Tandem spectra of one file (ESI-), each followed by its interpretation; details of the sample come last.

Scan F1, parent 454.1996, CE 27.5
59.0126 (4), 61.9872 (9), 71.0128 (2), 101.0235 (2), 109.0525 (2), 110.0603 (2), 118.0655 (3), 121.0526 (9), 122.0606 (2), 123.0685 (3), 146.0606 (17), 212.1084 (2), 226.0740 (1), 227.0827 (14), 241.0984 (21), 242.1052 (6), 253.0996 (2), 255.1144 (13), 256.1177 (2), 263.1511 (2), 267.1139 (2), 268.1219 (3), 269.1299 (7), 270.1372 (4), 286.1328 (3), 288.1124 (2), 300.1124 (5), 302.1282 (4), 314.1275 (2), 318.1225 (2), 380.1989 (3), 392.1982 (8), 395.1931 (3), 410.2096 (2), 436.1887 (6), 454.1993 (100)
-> Mass differences fit H2O to 436.1887, CO2 to 410.2096, C2H2O3 to 380.1989. Fragments with one fitting formula: 109.0525 C4H5N4-. No formula scored well. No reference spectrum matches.

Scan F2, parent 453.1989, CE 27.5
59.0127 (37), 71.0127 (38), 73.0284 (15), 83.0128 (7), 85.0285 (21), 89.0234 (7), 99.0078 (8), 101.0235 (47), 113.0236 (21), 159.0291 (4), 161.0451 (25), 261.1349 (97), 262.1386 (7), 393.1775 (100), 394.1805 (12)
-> Mass differences fit C2H4O2 to 393.1775. Formula candidates: C20H29N4O8- 0.27. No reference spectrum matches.

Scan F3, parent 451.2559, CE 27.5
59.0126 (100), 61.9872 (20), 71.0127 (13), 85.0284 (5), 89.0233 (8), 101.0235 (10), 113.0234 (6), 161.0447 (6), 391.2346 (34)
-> Mass differences fit C2H4O2 to 391.2346. Formula candidates: C22H35N4O6- 0.18. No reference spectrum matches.

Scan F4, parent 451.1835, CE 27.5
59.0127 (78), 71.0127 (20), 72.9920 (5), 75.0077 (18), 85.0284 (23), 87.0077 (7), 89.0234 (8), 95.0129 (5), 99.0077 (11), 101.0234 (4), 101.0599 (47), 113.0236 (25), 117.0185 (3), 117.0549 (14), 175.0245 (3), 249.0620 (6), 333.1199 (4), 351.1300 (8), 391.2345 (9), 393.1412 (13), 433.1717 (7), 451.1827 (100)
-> Formula candidates: C20H27N4O8- 0.57. If right, neutral C20H28N4O8, [M-H]-. Assuming C20H27N4O8-: assigned ions: 393.1412 C17H21N4O7-, 333.1199 C15H17N4O5-, 249.0620 C9H13O8-, 175.0245 C6H7O6-. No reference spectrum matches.

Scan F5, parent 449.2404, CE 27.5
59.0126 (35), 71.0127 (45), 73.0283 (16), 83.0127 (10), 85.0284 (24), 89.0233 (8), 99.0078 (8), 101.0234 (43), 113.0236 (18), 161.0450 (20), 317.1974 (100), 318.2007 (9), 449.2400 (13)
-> Formula candidates: C22H33N4O6- 0.18. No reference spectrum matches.

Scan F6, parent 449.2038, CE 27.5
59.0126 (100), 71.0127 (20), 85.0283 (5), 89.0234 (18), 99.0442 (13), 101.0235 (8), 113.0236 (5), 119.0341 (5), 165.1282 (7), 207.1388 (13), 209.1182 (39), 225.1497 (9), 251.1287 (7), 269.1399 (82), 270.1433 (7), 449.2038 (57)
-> Mass differences fit C6H12O6 to 269.1399. Formula candidates: C21H29N4O7- 0.33. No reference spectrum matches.

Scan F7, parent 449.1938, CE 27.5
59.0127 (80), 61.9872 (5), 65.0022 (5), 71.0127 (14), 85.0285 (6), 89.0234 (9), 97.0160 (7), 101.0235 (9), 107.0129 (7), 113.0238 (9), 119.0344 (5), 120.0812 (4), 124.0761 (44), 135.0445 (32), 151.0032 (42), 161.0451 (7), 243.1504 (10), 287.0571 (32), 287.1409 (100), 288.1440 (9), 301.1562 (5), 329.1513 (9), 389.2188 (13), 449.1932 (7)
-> Mass differences fit C6H10O5 to 287.1409. No formula scored well. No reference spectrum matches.

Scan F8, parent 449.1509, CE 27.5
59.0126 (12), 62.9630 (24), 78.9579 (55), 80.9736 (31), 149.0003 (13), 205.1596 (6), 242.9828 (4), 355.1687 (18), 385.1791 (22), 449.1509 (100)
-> C19H31O8P2-; most likely C19H32O8P2 as [M-H]-. No structure assigned.

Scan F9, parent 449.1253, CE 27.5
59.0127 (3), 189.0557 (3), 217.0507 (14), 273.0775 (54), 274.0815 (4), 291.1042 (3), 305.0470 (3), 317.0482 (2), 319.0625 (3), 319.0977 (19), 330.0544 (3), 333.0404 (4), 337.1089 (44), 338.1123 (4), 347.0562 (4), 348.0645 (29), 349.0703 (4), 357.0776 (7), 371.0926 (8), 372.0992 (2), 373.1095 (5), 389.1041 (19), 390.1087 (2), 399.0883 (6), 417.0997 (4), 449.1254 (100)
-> Mass differences fit C2H4O2 to 389.1041. No formula scored well. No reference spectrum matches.

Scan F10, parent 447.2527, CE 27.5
59.0126 (6), 78.9579 (16), 110.9844 (11, CH4O4P-), 167.0110 (12, C4H8O5P-), 279.2335 (100, C18H31O2-), 280.2369 (9), 447.2526 (24, C22H40O7P- (precursor))
-> Tentatively CCCCCC=CCC=CCCCCCCCC(=O)OCC(O)COP(=O)(O)OC or a related isomer (C22H41O7P, [M-H]-). Class: Glycerophospholipids. (p = 0.52).
Structure candidates for C22H41O7P [M-H]-, most likely first: CCCCCC=CCC=CCCCCCCCC(=O)OCC(O)COP(=O)(O)OC: 0.41; CCCCCC=CCC=CCCCCCCCC(=O)OC(CO)COP(=O)(O)OC (in silico): 0.05; something else: 0.54

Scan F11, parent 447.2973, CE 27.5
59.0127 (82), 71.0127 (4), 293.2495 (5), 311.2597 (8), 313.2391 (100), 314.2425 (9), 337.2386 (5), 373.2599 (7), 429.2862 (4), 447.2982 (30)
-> Formula candidates: C24H39N4O4- 0.47. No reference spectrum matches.

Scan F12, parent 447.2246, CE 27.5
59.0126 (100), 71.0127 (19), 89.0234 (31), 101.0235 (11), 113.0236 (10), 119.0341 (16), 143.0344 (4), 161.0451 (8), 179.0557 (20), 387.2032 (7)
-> Formula candidates: C22H31N4O6- 0.35. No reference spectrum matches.

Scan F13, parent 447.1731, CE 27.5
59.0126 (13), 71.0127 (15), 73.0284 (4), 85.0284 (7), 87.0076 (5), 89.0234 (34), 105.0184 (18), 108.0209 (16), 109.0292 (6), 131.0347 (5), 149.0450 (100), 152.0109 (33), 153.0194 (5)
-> Fragments with one fitting formula: 108.0209 C4H2N3O-. Formula candidates: C17H27N4O10- 0.28. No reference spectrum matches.

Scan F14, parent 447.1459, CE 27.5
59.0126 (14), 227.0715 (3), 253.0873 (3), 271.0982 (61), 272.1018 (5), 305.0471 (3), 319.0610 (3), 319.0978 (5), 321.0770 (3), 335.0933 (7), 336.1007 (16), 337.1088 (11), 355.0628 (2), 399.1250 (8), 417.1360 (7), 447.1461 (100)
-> Mass differences fit CH2O to 417.1360. No formula scored well. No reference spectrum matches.

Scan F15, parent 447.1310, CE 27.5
59.0126 (24), 69.0334 (73), 71.0127 (4), 79.0177 (15), 95.0129 (9), 97.0285 (41), 107.0129 (42), 108.0211 (13, C6H4O2-•), 109.0289 (8, C6H5O2-), 119.0494 (12, C8H7O-), 121.0287 (13, C7H5O2-), 123.0080 (15), 125.0237 (98, C6H5O3-), 136.0159 (6), 137.0237 (9, C7H5O3-), 151.0031 (86), 152.0095 (5), 153.0188 (19, C7H5O4-), 163.0391 (7), 165.0189 (12, C8H5O4-), 177.0191 (10, C9H5O4-), 197.0606 (8, C13H9O2-), 226.0271 (6), 242.0588 (100, C14H10O4-•), 243.0662 (62, C14H11O4-), 244.0691 (5), 254.0225 (54), 255.0265 (6), 269.0460 (18, C15H9O5-), 279.0521 (8, C13H11O7-), 284.0695 (20, C16H12O5-•), 285.0772 (33, C16H13O5-), 297.0615 (12, C13H13O8-), 339.0729 (14, C15H15O9-), 417.0839 (9, C20H17O10- (C2H6 lost)), 447.1324 (40, C22H23O10- (precursor))
-> Tentatively CC(=O)OC1C(Oc2ccc(O)cc2C(=O)OCc2ccccc2)OC(CO)C(O)C1O or a related isomer (C22H24O10, [M-H]-). Class: Organooxygen compounds. (p = 0.52).

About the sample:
Species named by the depositors: Lespedeza thunbergii subsp. Formosa
Instrument: Q Exactive
Data set: Reference metabolome of Lespedeza thunbergii subsp. Formosa, several tissues, redundant spectra removed
